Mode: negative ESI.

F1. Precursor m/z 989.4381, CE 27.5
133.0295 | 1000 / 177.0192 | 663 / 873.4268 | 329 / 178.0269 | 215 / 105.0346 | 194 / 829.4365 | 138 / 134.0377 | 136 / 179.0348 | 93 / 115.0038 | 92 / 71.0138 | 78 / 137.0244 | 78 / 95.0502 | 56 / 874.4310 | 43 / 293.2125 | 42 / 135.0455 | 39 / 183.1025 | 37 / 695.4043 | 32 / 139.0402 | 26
Small ions: 137.0244 C7H5O3-, 115.0038 C4H3O4-, 95.0502 C6H7O-, 71.0138 C3H3O2-.

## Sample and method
Organism listed for the study: Solanum nigrum
Acquired on: Q Exactive
Project: Reference metabolome of Solanum nigrum, several tissues, redundant spectra removed
